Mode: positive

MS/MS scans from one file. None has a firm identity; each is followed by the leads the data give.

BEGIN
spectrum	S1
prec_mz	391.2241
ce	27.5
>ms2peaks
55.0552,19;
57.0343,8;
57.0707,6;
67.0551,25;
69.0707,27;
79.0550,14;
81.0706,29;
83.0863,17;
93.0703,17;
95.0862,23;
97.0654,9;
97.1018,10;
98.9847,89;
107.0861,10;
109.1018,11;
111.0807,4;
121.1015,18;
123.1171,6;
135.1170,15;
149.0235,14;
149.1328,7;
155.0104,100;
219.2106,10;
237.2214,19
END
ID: Ion formula probably C19H36O6P+.

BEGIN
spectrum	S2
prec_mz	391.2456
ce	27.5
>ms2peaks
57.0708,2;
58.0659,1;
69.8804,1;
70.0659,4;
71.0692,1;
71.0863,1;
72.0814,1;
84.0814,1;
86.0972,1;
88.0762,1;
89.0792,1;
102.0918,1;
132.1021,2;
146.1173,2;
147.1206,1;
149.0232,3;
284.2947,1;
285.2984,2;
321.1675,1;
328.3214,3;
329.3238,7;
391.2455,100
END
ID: By mass alone: 149.0232 C8H5O3+, 132.1021 C6H14NO2+, 102.0918 C5H12NO+, 88.0762 C4H10NO+, 72.0814 C4H10N+. Commonly read as 149.0232 (phthalate), though other structures fit.

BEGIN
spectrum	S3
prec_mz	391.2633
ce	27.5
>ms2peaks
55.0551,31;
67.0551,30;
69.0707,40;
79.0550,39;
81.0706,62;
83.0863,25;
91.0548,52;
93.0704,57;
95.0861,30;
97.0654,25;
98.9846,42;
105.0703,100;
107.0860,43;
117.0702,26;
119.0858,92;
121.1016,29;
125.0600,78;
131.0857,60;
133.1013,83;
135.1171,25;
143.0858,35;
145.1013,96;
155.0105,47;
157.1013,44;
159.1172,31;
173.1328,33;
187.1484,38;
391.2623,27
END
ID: Tentative formulas, best first: C27H35O2+ (score 0.71, explains 78%). By mass alone: 145.1013 C11H13+, 133.1013 C10H13+, 125.0600 C7H9O2+, 119.0858 C9H11+, 105.0703 C8H9+.

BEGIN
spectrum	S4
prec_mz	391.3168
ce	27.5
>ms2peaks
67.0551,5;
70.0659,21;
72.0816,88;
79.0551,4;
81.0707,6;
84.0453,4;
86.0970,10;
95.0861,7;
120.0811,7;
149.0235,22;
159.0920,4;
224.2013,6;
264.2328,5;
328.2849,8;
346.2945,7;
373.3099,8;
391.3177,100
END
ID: Likely formula C20H42N2O5 ([M+H]+, ion C20H43N2O5+).

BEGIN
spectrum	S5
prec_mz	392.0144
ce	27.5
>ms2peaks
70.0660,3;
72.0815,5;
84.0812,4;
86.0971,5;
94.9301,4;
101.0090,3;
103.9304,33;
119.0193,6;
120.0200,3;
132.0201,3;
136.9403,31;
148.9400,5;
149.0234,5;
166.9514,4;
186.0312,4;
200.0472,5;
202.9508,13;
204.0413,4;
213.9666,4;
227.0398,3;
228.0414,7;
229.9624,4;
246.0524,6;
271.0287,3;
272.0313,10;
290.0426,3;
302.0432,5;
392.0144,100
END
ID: Mass differences fit C6H10O5 to 229.9624. By mass alone: 86.0971 C5H12N+, 84.0812 C5H10N+, 72.0815 C4H10N+.

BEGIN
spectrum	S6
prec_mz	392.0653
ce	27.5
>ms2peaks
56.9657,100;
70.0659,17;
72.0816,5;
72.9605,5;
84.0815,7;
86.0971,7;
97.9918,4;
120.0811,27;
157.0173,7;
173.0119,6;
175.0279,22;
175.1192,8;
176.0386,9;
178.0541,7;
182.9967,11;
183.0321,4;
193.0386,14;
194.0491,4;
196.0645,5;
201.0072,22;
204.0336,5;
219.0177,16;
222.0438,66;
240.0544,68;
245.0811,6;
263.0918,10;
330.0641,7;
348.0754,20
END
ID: Mass differences fit CO2 to 348.0754. By mass alone: 120.0811 C8H10N+, 86.0971 C5H12N+, 84.0815 C5H10N+. Commonly read as 120.0811 (phenylalanine immonium), though other structures fit.

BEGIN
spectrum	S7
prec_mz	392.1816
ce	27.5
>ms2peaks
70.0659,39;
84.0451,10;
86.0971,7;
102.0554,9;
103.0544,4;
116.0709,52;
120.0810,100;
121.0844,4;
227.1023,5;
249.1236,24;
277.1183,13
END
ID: Likely Phe-Glu-Pro, NC(Cc1ccccc1)C(=O)NC(CCC(=O)O)C(=O)N1CCCC1C(=O)O or a close isomer (C19H25N3O6, [M+H]+).
Structure candidates for C19H25N3O6 [M+H]+, most likely first: Phe-Glu-Pro, NC(Cc1ccccc1)C(=O)NC(CCC(=O)O)C(=O)N1CCCC1C(=O)O (0.75); none of these (0.25)

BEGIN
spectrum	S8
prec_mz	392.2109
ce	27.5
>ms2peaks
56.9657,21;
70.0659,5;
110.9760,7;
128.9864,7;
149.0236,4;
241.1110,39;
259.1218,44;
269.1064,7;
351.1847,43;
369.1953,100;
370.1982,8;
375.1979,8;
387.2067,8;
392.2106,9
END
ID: Probably not a sample metabolite as such: calcium adduct ion, CaC17H37N2O3Cl+.

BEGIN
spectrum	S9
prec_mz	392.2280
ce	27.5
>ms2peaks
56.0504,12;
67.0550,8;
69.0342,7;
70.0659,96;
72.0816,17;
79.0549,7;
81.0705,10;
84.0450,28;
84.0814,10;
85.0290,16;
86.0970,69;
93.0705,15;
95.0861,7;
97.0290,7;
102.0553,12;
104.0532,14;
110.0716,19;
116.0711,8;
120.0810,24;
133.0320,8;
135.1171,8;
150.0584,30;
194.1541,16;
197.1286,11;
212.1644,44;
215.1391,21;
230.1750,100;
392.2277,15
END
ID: Ion formula probably C18H34NO8+.

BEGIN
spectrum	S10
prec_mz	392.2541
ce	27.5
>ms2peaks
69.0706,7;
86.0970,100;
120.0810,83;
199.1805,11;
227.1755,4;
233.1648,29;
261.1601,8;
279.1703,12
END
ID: Tentatively Leu-Leu-Phe, CC(C)CC(N)C(=O)NC(CC(C)C)C(=O)NC(Cc1ccccc1)C(=O)O or a related isomer (C21H33N3O4, [M+H]+). Class: Polypeptides.
Structure candidates for C21H33N3O4 [M+H]+, most likely first: Leu-Leu-Phe, CC(C)CC(N)C(=O)NC(CC(C)C)C(=O)NC(Cc1ccccc1)C(=O)O (0.21); Ile-Leu-Phe, CCC(C)C(N)C(=O)NC(CC(C)C)C(=O)NC(Cc1ccccc1)C(=O)O (0.05); Leu-Ile-Phe, CCC(C)C(NC(=O)C(N)CC(C)C)C(=O)NC(Cc1ccccc1)C(=O)O (0.05); Ile-Ile-Phe, CCC(C)C(N)C(=O)NC(C(=O)NC(Cc1ccccc1)C(=O)O)C(C)CC (0.04); none of these (0.65)

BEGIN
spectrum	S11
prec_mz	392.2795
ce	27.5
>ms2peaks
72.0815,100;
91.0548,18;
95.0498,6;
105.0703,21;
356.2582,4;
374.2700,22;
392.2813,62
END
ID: Likely formula C23H37NO4 ([M+H]+, ion C23H38NO4+).

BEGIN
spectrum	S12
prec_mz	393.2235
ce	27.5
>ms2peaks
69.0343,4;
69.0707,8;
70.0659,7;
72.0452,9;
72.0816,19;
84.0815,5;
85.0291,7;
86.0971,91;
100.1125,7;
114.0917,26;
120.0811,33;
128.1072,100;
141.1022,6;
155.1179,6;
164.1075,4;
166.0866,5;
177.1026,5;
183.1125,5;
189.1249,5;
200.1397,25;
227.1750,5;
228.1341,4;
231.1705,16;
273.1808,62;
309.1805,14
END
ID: Likely formula C17H32N2O8 ([M+H]+, ion C17H33N2O8+). Class: Carboxylic acids and derivatives.

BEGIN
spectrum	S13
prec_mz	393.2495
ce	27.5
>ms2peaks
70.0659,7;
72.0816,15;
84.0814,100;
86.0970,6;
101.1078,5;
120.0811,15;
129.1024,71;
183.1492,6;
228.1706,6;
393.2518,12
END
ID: Likely Val-Lys-Phe, CC(C)C(N)C(=O)NC(CCCCN)C(=O)NC(Cc1ccccc1)C(=O)O or a close isomer (C20H32N4O4, [M+H]+).
Structure candidates for C20H32N4O4 [M+H]+, most likely first: Val-Lys-Phe, CC(C)C(N)C(=O)NC(CCCCN)C(=O)NC(Cc1ccccc1)C(=O)O (0.72); none of these (0.28)

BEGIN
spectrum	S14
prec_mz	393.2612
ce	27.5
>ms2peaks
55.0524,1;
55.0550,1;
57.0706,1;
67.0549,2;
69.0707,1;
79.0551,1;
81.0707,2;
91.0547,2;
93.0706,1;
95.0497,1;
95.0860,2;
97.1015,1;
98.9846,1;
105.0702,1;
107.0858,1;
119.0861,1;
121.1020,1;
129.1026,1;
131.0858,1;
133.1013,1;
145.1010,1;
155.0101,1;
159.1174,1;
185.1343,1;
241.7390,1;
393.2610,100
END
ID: By mass alone: 119.0861 C9H11+, 105.0702 C8H9+, 95.0860 C7H11+, 93.0706 C7H9+, 91.0547 C7H7+. Commonly read as 91.0547 (benzyl or tropylium), though other structures fit.

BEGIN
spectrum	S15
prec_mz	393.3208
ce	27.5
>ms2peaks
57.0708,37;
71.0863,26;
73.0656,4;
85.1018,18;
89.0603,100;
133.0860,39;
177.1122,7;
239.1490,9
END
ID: Likely 2-[2-[2-[2-(2-undecoxyethoxy)ethoxy]ethoxy]ethoxy]ethanol, CCCCCCCCCCCOCCOCCOCCOCCOCCO or a close isomer (C21H44O6, [M+H]+). Class: Organooxygen compounds.
Structure candidates for C21H44O6 [M+H]+, most likely first: 2-[2-[2-[2-(2-undecoxyethoxy)ethoxy]ethoxy]ethoxy]ethanol, CCCCCCCCCCCOCCOCCOCCOCCOCCO (0.70); none of these (0.30)
